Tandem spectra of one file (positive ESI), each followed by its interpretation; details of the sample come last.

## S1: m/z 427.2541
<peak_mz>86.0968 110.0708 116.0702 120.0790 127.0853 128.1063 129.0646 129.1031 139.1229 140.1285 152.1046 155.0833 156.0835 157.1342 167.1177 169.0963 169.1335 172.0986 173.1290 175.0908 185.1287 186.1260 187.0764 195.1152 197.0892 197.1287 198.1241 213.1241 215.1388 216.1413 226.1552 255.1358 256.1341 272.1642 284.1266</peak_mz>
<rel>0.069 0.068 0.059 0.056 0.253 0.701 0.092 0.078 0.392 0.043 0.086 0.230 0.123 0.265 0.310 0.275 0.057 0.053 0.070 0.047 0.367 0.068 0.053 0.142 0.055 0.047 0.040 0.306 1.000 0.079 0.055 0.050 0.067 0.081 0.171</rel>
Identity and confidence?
Likely formula C20H34N4O6 ([M+H]+, ion C20H35N4O6+). A better scan would help confirm this. Confidence 0.74. Observed at 3.0 min.
Fragment ions: m/z 86.0968 C5H12N+; m/z 110.0708 C5H8N3+; m/z 116.0702 C5H10NO2+; m/z 120.0790 C8H10N+; m/z 127.0853 C6H11N2O+; m/z 128.1063 C7H14NO+; m/z 129.0646 C5H9N2O2+; m/z 129.1031 C6H13N2O+; m/z 139.1229 C8H15N2+; m/z 155.0833 C12H11+; m/z 157.1342 C8H17N2O+; m/z 167.1177 C9H15N2O+; m/z 169.0963 C8H13N2O2+; m/z 169.1335 C9H17N2O+; m/z 173.1290 C8H17N2O2+; m/z 185.1287 C9H17N2O2+; m/z 186.1260 C13H16N+; m/z 187.0764 C12H11O2+; m/z 195.1152 C15H15+; m/z 197.1287 C10H17N2O2+; m/z 198.1241 C9H16N3O2+; m/z 213.1241 C10H17N2O3+; m/z 215.1388 C10H19N2O3+; m/z 226.1552 C11H20N3O2+; m/z 272.1642 C17H22NO2+

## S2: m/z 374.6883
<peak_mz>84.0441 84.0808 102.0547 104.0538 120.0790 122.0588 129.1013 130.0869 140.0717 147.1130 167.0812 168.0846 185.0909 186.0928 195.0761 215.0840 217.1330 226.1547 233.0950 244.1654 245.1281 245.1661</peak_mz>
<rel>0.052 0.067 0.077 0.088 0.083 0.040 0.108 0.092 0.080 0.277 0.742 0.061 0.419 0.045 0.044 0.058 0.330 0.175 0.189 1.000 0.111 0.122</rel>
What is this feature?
Low-mass fragments fit 102.0547 C4H8NO2+, 84.0808 C5H10N+. Observed at 3.0 min.

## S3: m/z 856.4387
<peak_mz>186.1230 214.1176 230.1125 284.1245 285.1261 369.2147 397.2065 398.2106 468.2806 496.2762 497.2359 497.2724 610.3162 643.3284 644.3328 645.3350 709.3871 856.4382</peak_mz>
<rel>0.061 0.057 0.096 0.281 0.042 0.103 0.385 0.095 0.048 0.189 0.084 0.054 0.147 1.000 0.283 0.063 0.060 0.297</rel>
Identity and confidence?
Likely formula C37H61N9O14 ([M+H]+, ion C37H62N9O14+). Class: Carboxylic acids and derivatives. Confidence 0.84. Observed at 3.1 min.
Fragment ions: m/z 186.1230 C8H16N3O2+; m/z 856.4382 precursor
Candidates for C37H61N9O14 [M+H]+, with the chance of each: CCC(C)C(NC(=O)C(CCC(=O)O)NC(=O)CNC(=O)C1CCCN1C(=O)C(NC(=O)C(N)CC(N)=O)C(C)C)C(=O)NC(C(=O)NC(CCC(=O)O)C(=O)O)C(C)C (in silico) (0.07); CC(C)CC(NC(=O)C(CCC(=O)O)NC(=O)CNC(=O)C1CCCN1C(=O)C(NC(=O)C(N)CC(N)=O)C(C)C)C(=O)NC(C(=O)NC(CCC(=O)O)C(=O)O)C(C)C (in silico) (0.04); something else (0.89)

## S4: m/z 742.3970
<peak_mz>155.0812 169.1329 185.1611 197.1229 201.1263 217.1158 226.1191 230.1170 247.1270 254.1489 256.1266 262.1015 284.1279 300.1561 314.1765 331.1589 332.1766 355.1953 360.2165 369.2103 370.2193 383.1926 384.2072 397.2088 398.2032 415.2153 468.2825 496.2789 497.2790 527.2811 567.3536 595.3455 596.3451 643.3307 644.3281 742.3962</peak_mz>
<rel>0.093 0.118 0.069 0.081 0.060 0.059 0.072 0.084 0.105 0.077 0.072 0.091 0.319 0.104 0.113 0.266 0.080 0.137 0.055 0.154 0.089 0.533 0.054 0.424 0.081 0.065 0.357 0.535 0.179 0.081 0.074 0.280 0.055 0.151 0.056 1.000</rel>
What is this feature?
[M+H]+ of C33H55N7O12; a weak lead is CCC(C)C(NC(=O)C(CCC(=O)O)NC(=O)CNC(=O)C1CCCN1C(=O)C(N)C(C)C)C(=O)NC(C(=O)NC(CCC(=O)O)C(=O)O)C(C)C or something close to it. Confidence 0.59. Observed at 3.0 min.
Fragment ions: m/z 155.0812 C7H11N2O2+; m/z 169.1329 C9H17N2O+; m/z 197.1229 C5H17N4O4+; m/z 201.1263 C14H17O+; m/z 226.1191 C10H16N3O3+; m/z 254.1489 C12H20N3O3+; m/z 643.3307 C28H47N6O11+ loss of C5H9NO; m/z 742.3962 precursor
Candidates for C33H55N7O12 [M+H]+, with the chance of each: CCC(C)C(NC(=O)C(CCC(=O)O)NC(=O)CNC(=O)C1CCCN1C(=O)C(N)C(C)C)C(=O)NC(C(=O)NC(CCC(=O)O)C(=O)O)C(C)C (0.59); CC(C)CC(NC(=O)C(CCC(=O)O)NC(=O)CNC(=O)C1CCCN1C(=O)C(N)C(C)C)C(=O)NC(C(=O)NC(CCC(=O)O)C(=O)O)C(C)C (in silico) (0.03); something else (0.38)

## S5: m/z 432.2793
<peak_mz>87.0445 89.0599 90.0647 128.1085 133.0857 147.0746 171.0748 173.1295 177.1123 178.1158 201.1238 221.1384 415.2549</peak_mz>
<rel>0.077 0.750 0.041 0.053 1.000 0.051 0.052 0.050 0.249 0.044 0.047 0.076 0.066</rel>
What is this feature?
Likely Nonaethylene glycol, OCCOCCOCCOCCOCCOCCOCCOCCOCCO (C18H38O10, [M+NH4]+). Confidence 0.84. Observed at 2.9 min.
Fragment ions: m/z 87.0445 C4H7O2+; m/z 89.0599 C4H9O2+ from *CCOCCO; m/z 133.0857 C6H13O3+ from *CCOCCOCCO; m/z 177.1123 C8H17O4+ from *CCOCCOCCOCCO; m/z 221.1384 C10H21O5+ from *CCOCCOCCOCCOCCO; m/z 415.2549 C18H39O10+ loss of NH3
Candidates for C18H38O10 [M+NH4]+, with the chance of each: Nonaethylene glycol, OCCOCCOCCOCCOCCOCCOCCOCCOCCO (0.84); something else (0.16)

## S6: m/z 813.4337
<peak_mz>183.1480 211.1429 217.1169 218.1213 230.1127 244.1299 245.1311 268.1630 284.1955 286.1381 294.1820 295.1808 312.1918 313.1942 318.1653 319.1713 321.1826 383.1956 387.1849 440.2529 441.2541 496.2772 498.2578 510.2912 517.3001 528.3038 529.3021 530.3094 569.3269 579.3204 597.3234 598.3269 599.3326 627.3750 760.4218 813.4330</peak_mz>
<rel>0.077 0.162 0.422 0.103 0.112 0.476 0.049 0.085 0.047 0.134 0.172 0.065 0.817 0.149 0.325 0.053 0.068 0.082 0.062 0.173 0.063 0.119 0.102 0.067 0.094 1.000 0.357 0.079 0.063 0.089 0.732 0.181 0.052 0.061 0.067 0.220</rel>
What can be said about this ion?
Likely formula C36H60N8O13 ([M+H]+, ion C36H61N8O13+). Confidence 0.80. Observed at 3.0 min.
Fragment ions: m/z 183.1480 C10H19N2O+; m/z 813.4330 precursor

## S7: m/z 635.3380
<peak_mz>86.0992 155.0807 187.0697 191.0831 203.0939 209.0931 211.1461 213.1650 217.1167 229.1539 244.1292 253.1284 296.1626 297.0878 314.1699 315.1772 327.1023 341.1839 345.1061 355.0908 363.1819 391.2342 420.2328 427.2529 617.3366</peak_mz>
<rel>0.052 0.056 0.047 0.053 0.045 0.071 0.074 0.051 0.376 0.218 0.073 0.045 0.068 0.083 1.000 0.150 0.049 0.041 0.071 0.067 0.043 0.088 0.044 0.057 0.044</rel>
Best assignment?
Likely formula C30H46N6O9 ([M+H]+, ion C30H47N6O9+). A better scan would help confirm this. Confidence 0.71. Observed at 3.1 min.
Fragment ions: m/z 155.0807 C7H11N2O2+; m/z 187.0697 C7H11N2O4+; m/z 213.1650 C16H21+; m/z 229.1539 C11H21N2O3+; m/z 244.1292 C10H18N3O4+; m/z 355.0908 C13H15N4O8+

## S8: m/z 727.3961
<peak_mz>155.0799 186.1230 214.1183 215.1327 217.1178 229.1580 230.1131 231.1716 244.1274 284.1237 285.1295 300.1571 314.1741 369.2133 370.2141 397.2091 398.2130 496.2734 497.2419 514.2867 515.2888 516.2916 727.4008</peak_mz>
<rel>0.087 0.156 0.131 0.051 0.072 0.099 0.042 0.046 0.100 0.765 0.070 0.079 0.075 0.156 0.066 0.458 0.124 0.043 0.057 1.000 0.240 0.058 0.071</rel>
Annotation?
Ion formula probably C32H55N8O11+. Confidence 0.88. Observed at 3.2 min.
Fragment ions: m/z 186.1230 C8H16N3O2+; m/z 214.1183 C9H16N3O3+; m/z 229.1580 C16H21O+; m/z 727.4008 precursor

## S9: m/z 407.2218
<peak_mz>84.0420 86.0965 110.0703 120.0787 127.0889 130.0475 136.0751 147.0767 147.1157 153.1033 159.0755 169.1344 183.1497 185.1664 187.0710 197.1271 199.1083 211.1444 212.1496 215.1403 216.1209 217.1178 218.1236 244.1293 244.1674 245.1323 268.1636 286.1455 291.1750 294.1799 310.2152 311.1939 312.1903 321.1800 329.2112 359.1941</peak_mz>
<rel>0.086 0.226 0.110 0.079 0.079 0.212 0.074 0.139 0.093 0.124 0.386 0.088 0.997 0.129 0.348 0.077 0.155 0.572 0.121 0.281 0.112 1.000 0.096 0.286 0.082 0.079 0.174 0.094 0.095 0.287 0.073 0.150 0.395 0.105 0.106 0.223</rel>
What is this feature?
Ion formula probably C18H32N4NaO5+. This ion alone may not settle the call. Confidence 0.63. Observed at 3.0 min.
Fragment ions: m/z 84.0420 C2H7NNaO+; m/z 86.0965 C5H12N+; m/z 130.0475 C3H9NNaO3+; m/z 136.0751 C8H10NO+; m/z 153.1033 C8H13N2O+; m/z 169.1344 C9H17N2O+; m/z 183.1497 C10H19N2O+; m/z 185.1664 C10H21N2O+; m/z 286.1455 C17H20NO3+; m/z 291.1750 C13H24N4NaO2+; m/z 310.2152 C16H28N3O3+ loss of C2H4NNaO2

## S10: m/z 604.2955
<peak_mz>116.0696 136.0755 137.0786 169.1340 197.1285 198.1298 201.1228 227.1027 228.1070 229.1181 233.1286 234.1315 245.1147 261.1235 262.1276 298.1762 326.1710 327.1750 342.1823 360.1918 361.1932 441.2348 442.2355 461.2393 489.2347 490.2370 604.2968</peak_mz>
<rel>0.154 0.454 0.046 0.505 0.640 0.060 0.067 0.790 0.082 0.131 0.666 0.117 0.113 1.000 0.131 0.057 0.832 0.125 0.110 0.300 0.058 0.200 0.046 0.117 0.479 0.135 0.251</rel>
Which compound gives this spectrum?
Likely beta-casochemotide-1, CC(C)C(NC(=O)C1CCCN1C(=O)C(N)Cc1ccc(O)cc1)C(=O)NC(CCC(=O)O)C(=O)N1CCCC1C(=O)O or a close isomer (C29H41N5O9, [M+H]+). Confidence 0.74. Observed at 2.9 min.
Fragment ions: m/z 116.0696 C5H10NO2+; m/z 136.0755 C8H10NO+; m/z 169.1340 C9H17N2O+; m/z 197.1285 C10H17N2O2+; m/z 201.1228 C9H17N2O3+; m/z 227.1027 C10H15N2O4+; m/z 229.1181 C10H17N2O4+; m/z 233.1286 C13H17N2O2+; m/z 261.1235 C14H17N2O3+; m/z 489.2347 C24H33N4O7+; m/z 604.2968 precursor
Candidates for C29H41N5O9 [M+H]+, with the chance of each: beta-casochemotide-1, CC(C)C(NC(=O)C1CCCN1C(=O)C(N)Cc1ccc(O)cc1)C(=O)NC(CCC(=O)O)C(=O)N1CCCC1C(=O)O (0.74); something else (0.26)

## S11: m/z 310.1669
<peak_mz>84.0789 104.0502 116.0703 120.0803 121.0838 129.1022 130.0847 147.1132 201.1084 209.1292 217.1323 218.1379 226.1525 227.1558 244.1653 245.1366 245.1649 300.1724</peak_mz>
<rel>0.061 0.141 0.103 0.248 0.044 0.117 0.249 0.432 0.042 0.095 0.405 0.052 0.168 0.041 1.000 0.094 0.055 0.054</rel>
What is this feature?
Low-mass fragments fit 116.0703 C5H10NO2+, 84.0789 C5H10N+. Observed at 2.9 min.

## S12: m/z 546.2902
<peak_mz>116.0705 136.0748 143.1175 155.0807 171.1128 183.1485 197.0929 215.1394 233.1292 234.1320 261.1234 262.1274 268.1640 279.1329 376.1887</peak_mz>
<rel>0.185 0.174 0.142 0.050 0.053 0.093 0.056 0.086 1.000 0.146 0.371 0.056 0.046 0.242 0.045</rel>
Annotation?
[M+H]+ of C27H39N5O7; a weak lead is CC(N)C(=O)NC(C(=O)N1CCCC1C(=O)NC(Cc1ccc(O)cc1)C(=O)N1CCCC1C(=O)O)C(C)C or something close to it. Confidence 0.62. Observed at 3.0 min.
Fragment ions: m/z 116.0705 C5H10NO2+; m/z 136.0748 C8H10NO+; m/z 143.1175 C7H15N2O+; m/z 155.0807 C7H11N2O2+; m/z 171.1128 C8H15N2O2+; m/z 183.1485 C10H19N2O+; m/z 197.0929 C9H13N2O3+; m/z 215.1394 C10H19N2O3+; m/z 261.1234 C14H17N2O3+; m/z 279.1329 C14H19N2O4+
Candidates for C27H39N5O7 [M+H]+, with the chance of each: CC(N)C(=O)NC(C(=O)N1CCCC1C(=O)NC(Cc1ccc(O)cc1)C(=O)N1CCCC1C(=O)O)C(C)C (0.62); something else (0.38)

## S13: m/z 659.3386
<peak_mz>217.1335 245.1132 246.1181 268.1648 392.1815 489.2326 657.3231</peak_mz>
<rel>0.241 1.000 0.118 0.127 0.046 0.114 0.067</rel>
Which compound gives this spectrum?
Likely CC(NC(=O)C(N)C(C)C)C(=O)N1CCCC1C(=O)NC(Cc1ccccc1)C(=O)N1CCCC1C(=O)NC(CCC(=O)O)C(=O)O or a close isomer (C32H46N6O9, [M+H]+). Class: Carboxylic acids and derivatives. Confidence 0.79. Observed at 3.2 min.
Fragment ions: m/z 217.1335 C13H17N2O+; m/z 268.1648 C13H22N3O3+
Candidates for C32H46N6O9 [M+H]+, with the chance of each: CC(NC(=O)C(N)C(C)C)C(=O)N1CCCC1C(=O)NC(Cc1ccccc1)C(=O)N1CCCC1C(=O)NC(CCC(=O)O)C(=O)O (0.79); something else (0.21)

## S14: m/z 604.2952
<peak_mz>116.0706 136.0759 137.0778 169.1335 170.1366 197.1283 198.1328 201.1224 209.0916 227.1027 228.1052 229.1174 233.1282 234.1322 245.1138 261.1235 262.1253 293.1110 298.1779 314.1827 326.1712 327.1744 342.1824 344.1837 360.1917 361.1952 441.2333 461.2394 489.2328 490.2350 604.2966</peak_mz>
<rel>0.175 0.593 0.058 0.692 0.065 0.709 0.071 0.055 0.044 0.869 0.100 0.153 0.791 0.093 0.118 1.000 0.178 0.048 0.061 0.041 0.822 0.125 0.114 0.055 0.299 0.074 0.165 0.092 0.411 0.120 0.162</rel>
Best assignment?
Likely beta-casochemotide-1, CC(C)C(NC(=O)C1CCCN1C(=O)C(N)Cc1ccc(O)cc1)C(=O)NC(CCC(=O)O)C(=O)N1CCCC1C(=O)O or a close isomer (C29H41N5O9, [M+H]+). Class: Polypeptides. Confidence 0.74. Observed at 2.9 min.
Fragment ions: m/z 116.0706 C5H10NO2+; m/z 136.0759 C8H10NO+; m/z 169.1335 C9H17N2O+; m/z 197.1283 C10H17N2O2+; m/z 201.1224 C9H17N2O3+; m/z 209.0916 C10H13N2O3+; m/z 227.1027 C10H15N2O4+; m/z 229.1174 C10H17N2O4+; m/z 233.1282 C13H17N2O2+; m/z 261.1235 C14H17N2O3+; m/z 489.2328 C24H33N4O7+; m/z 604.2966 precursor
Candidates for C29H41N5O9 [M+H]+, with the chance of each: beta-casochemotide-1, CC(C)C(NC(=O)C1CCCN1C(=O)C(N)Cc1ccc(O)cc1)C(=O)NC(CCC(=O)O)C(=O)N1CCCC1C(=O)O (0.74); something else (0.26)

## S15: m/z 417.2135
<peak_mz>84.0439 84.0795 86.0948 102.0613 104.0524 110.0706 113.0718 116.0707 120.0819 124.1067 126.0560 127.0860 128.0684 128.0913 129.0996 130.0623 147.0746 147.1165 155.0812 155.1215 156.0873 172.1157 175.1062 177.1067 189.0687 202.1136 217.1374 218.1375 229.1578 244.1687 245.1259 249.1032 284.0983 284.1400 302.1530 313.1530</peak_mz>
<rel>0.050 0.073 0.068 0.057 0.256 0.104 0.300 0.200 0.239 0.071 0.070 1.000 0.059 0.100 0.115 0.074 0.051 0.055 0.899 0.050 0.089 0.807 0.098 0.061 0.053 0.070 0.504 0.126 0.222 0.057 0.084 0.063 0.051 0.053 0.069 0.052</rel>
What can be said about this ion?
Likely formula C21H28N4O5 ([M+H]+, ion C21H29N4O5+). A better scan would help confirm this. Confidence 0.86. Observed at 3.1 min.
Fragment ions: m/z 84.0439 C4H6NO+; m/z 84.0795 C5H10N+; m/z 86.0948 C5H12N+; m/z 110.0706 C5H8N3+; m/z 113.0718 C5H9N2O+; m/z 116.0707 C5H10NO2+; m/z 120.0819 C8H10N+; m/z 126.0560 C6H8NO2+; m/z 127.0860 C6H11N2O+; m/z 147.0746 C5H11N2O3+; m/z 147.1165 C11H15+; m/z 155.0812 C7H11N2O2+; m/z 175.1062 C7H15N2O3+; m/z 189.0687 C15H9+; m/z 218.1375 C10H20NO4+; m/z 229.1578 C16H21O+; m/z 244.1687 C16H22NO+; m/z 284.1400 C16H18N3O2+
Candidates for C21H28N4O5 [M+H]+, with the chance of each: NCC(=O)N1CCCC1C(=O)NC(Cc1ccccc1)C(=O)N1CCCC1C(=O)O (in silico) (0.15); something else (0.85)

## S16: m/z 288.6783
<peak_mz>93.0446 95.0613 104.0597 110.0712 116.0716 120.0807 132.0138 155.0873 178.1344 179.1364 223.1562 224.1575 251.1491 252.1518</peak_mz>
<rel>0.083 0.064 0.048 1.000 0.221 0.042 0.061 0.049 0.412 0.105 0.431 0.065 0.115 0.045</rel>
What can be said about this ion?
No annotation. Observed at 3.1 min.

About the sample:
Instrument: maXis
Treatment: Tyrosocholic acid
Setting: bioreactor
Time: 6 h
Dataset: Bile Acid Bioreactor Samples
Accession: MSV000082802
